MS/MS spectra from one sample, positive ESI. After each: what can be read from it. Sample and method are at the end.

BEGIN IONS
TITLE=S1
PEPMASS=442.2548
86.0969 18 C5H12N+
116.0690 43
120.0839 7
121.0810 8
138.0589 7
153.1022 11 C8H13N2O+
157.0937 7
182.1253 9
184.9020 6
186.0314 7
199.1845 6
200.1275 62 C10H18NO3+
201.1268 14 C14H17O+
211.1461 33
214.1198 6
215.1383 63 C10H19N2O3+
228.1229 84 C11H18NO4+
229.1119 7
229.1562 9
236.0594 10
290.1730 8 C17H24NO3+
324.2266 12 C17H30N3O3+
325.2270 7
326.2140 8
327.1898 100 C16H27N2O5+
328.1920 11
333.1272 7
357.2284 8 C19H33O6+ (C2H3N3O lost)
392.8598 6
393.7094 6
405.2634 6
439.2922 13
440.0627 6
440.2335 11
440.2919 29
442.2531 20 C21H36N3O7+ (precursor)
END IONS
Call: [M+H]+ of C21H35N3O7; a weak lead is COC(=O)CCC(=O)NC(CC(C)C)C(=O)NC(C(=O)N1CCCC1C(=O)O)C(C)C or something close to it. Class: Carboxylic acids and derivatives. Estimated probability 0.51. It comes off at 3.4 min.
Structure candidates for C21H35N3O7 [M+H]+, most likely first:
  COC(=O)CCC(=O)NC(CC(C)C)C(=O)NC(C(=O)N1CCCC1C(=O)O)C(C)C (0.11)
  CC(C)CC(NC(=O)CCCC(=O)O)C(=O)NC(C(=O)N1CCCC1C(=O)O)C(C)C (in silico) (0.03)
  not listed (0.86)

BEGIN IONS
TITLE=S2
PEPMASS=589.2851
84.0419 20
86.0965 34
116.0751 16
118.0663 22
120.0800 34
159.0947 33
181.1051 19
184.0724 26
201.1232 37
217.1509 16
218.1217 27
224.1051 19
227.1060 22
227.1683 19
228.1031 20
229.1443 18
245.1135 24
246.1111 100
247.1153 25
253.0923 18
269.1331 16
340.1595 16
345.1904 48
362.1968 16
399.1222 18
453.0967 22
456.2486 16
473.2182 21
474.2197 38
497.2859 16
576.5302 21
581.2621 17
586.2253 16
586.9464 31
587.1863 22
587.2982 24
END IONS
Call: The ion is C29H41N4O9+. A better scan would help confirm this. It comes off at 3.4 min.

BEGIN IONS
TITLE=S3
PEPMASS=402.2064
86.0978 27
112.0766 22
129.1009 25
137.0002 14
140.0706 43 C7H10NO2+
147.0464 11 C6H11O2S+
150.0541 21 C8H8NO2+
157.0882 10 C11H11N+•
160.0379 11
177.0934 14 C8H17O2S+
203.0864 12
218.1112 12 C14H18S+•
219.1218 10 C10H19O5+
227.0396 10
229.1577 100 C16H21O+
240.1279 10 C12H20N2OS+•
248.1187 12
259.1401 21
264.0997 12 C9H18N3O4S+
277.1458 10 C13H25O4S+
284.2118 13
285.1315 10 C12H19N3O5+•
287.0436 12
287.1372 67 C16H19N2O3+
288.1479 38 C16H20N2O3+•
297.1534 15
298.0195 22
341.0990 12
350.2049 11 C18H28N3O4+ (H4OS lost)
354.1812 12
361.1919 13
379.1422 11
386.2198 23
393.2195 12
400.0935 10
400.2552 15
END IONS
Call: Best ion formula, uncertain: C18H32N3O5S+. A better scan would help confirm this. Estimated probability 0.78. It comes off at 3.4 min.

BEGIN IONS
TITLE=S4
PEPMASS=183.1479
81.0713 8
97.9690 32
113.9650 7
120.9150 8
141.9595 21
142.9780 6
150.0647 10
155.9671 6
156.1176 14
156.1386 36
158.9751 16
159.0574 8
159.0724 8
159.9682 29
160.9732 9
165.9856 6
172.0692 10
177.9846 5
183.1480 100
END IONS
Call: The ion is C10H19N2O+. A better scan would help confirm this. It comes off at 3.5 min.

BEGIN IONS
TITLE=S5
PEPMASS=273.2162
74.9756 6
86.0972 70 C5H12N+
87.1018 11
99.0417 5
105.1117 9
121.0859 8 C5H13O3+
147.0787 5
156.1038 7
160.1326 96 C8H18NO2+
161.1392 13
171.1163 8
172.0209 5
177.0351 7
179.0816 7
181.0025 8
183.1296 7
185.9854 5
188.0563 10
199.1581 6
199.1893 18
204.7688 6
208.0329 15
223.0806 11
228.9756 7
231.1299 8
233.0160 6
237.1603 9
238.1614 5
240.1792 5
243.1685 6
255.1033 9
255.1673 18
264.0811 8
265.0789 6
266.1163 9
273.2151 100
END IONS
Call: Best ion formula, uncertain: C14H29N2O3+. Class: Carboxylic acids and derivatives. Estimated probability 0.57. It comes off at 3.6 min.

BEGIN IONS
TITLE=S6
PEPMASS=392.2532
85.1044 10
86.0973 33 C5H12N+
120.0806 100 C8H10N+
121.0825 16
122.0912 9
135.0047 6
137.0625 7
143.0230 7
145.0287 9 C9H5O2+
147.0741 7
153.0570 7
155.9913 8
172.0620 7
177.0139 7
199.1771 36
204.0753 8 C10H10N3O2+
205.1003 8 C16H13+
213.1218 17
218.0654 7
227.1724 46
228.1808 10
233.1663 21
241.0512 7
246.1935 9
259.1040 7
261.1587 91 C15H21N2O2+
289.0522 7
311.1569 7
331.2577 7
347.2029 7
357.1751 7
370.2193 9
372.2021 8
390.1331 7
390.1953 8
392.2524 34 C21H34N3O4+ (precursor)
END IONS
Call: C21H34N3O4+; most likely C21H33N3O4 as [M+H]+. No structure assigned. Estimated probability 0.71. It comes off at 3.6 min.
Structure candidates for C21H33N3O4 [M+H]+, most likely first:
  Phe-Leu-Leu, CC(C)CC(NC(=O)C(CC(C)C)NC(=O)C(N)Cc1ccccc1)C(=O)O (0.05)
  Phe-Ile-Leu, CCC(C)C(NC(=O)C(N)Cc1ccccc1)C(=O)NC(CC(C)C)C(=O)O (0.04)
  Leu-Phe-Leu, CC(C)CC(N)C(=O)NC(Cc1ccccc1)C(=O)NC(CC(C)C)C(=O)O (0.04)
  Phe-Leu-Ile, CCC(C)C(NC(=O)C(CC(C)C)NC(=O)C(N)Cc1ccccc1)C(=O)O (0.04)
  not listed (0.83)

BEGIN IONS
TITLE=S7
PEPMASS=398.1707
130.0640 8 C9H8N+
209.1052 5
213.1248 14 C13H15N3+•
227.1165 88 C14H15N2O+
228.1205 19
255.1123 37 C15H15N2O2+
256.1159 10
283.1066 34 C16H15N2O3+
284.1078 4
398.1700 100 C21H24N3O5+ (precursor)
END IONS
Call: C21H24N3O5+; most likely C21H23N3O5 as [M+H]+. No structure assigned. Estimated probability 0.82. It comes off at 3.6 min.
Structure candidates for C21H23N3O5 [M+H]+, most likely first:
  O=C(Cc1c[nH]c2ccccc12)C(=O)N1CCCC1C(=O)N1CCCC1C(=O)O (in silico) (0.21)
  not listed (0.79)

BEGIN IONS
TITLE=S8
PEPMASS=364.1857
110.0597 14 C6H8NO+
114.0559 6
116.0714 3 C5H10NO2+
120.0831 4
125.0728 9
128.0711 3 C6H10NO2+
153.1395 5
181.1200 3
183.0756 12 C8H11N2O3+
193.1335 12 C11H17N2O+
195.1437 4
207.1139 13
211.0691 4
213.1525 3
221.1284 11 C12H17N2O2+
223.1426 20 C12H19N2O2+
234.0941 4
239.1405 9 C15H17N3+•
249.1216 4 C13H17N2O3+
267.1274 6
292.2065 9
320.1873 4
320.2104 4
321.2143 5
329.2094 6
336.1913 79 C17H26N3O4+ (CO lost)
337.1937 22
338.2039 4
347.2193 8
362.1659 4
364.1862 100 C18H26N3O5+ (precursor)
END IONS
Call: Best ion formula, uncertain: C18H26N3O5+. A better scan would help confirm this. Estimated probability 0.89. It comes off at 3.6 min.

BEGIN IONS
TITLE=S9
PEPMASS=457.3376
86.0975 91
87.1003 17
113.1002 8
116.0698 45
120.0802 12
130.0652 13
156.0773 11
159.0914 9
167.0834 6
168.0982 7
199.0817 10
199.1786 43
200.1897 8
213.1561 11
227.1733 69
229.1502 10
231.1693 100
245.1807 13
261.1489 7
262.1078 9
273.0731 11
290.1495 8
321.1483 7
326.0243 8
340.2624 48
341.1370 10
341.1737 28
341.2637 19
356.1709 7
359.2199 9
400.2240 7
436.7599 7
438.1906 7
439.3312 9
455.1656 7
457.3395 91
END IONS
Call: Best ion formula, uncertain: C23H45N4O5+. It comes off at 3.7 min.

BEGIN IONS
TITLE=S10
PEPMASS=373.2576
83.0493 6 C5H7O+
84.0838 11
86.0989 13
112.1107 6
118.0899 6
120.0818 7
132.0801 8 C9H10N+
144.0809 98 C10H10N+
145.0794 9
161.0635 6
161.1084 13
162.1020 7 C9H12N3+
165.0406 6 C6H5N4O2+
180.1059 6
189.0308 8
191.0726 7
191.1496 8 C7H19N4O2+
195.1485 10 C11H19N2O+
196.1306 11 C9H16N4O+•
205.0926 8
213.1645 21 C16H21+
215.1203 12
219.0272 7
259.1146 6
274.1902 24 C16H24N3O+ (C5H9NO lost)
275.1891 8
293.2068 9
309.8910 6
331.1555 8
348.6531 6
356.0562 6
356.2331 22 C21H30N3O2+ (NH3 lost)
357.2375 8
364.0992 7
371.2581 7
373.2594 100 C21H33N4O2+ (precursor)
END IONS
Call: C21H33N4O2+; most likely C21H32N4O2 as [M+H]+. No structure assigned. A better scan would help confirm this. Estimated probability 0.85. It comes off at 3.7 min.

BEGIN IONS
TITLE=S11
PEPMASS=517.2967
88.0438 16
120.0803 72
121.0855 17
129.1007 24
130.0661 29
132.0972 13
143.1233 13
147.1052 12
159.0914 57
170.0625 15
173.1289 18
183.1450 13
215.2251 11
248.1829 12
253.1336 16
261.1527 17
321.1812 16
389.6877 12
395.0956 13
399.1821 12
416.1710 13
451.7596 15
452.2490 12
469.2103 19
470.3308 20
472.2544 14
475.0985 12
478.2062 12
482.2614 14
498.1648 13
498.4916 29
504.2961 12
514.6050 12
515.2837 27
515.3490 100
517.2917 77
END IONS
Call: Neutral losses: H2O + NH3 to 482.2614. By mass alone: 159.0914 C10H11N2+, 120.0803 C8H10N+. Possible markers: 159.0914 (tryptophan immonium), 120.0803 (phenylalanine immonium). It comes off at 3.7 min.

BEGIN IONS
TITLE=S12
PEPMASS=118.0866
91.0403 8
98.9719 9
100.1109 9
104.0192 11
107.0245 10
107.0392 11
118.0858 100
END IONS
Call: The ion is C5H12NO2+. A better scan would help confirm this. It comes off at 3.7 min.

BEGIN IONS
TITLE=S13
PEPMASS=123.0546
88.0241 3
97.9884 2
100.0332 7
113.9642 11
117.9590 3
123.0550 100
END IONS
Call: Best ion formula, uncertain: C6H7N2O+. A better scan would help confirm this. It comes off at 3.7 min.

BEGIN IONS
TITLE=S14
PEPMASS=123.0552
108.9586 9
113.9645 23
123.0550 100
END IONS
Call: The ion is C6H7N2O+. A better scan would help confirm this. It comes off at 3.8 min.

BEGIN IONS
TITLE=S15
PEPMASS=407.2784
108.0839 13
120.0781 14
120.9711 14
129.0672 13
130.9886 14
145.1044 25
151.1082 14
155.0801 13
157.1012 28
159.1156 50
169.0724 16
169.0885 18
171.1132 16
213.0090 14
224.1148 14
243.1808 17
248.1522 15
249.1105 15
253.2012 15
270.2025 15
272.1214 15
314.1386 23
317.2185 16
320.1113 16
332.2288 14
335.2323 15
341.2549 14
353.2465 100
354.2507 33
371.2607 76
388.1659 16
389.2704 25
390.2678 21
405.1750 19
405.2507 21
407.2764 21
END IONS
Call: The ion is C24H39O5+. Much of the strong signal is not assigned to this ion. It comes off at 3.8 min.

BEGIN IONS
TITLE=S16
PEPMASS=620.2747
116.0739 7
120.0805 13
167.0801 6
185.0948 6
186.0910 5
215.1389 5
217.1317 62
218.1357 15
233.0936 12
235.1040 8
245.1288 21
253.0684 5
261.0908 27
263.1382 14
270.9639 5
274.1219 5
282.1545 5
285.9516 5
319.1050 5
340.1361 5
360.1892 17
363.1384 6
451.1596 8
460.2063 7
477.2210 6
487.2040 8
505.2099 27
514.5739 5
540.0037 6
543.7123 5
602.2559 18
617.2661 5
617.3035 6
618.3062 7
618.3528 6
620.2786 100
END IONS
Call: By mass alone: 120.0805 C8H10N+. Possible markers: 120.0805 (phenylalanine immonium). It comes off at 3.8 min.

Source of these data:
Sample origin: Mus musculus
Instrument: maXis
Preparation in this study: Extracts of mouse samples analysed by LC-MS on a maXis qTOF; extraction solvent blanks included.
Sample: genotype: wild type; model: MUP-uPA
Title: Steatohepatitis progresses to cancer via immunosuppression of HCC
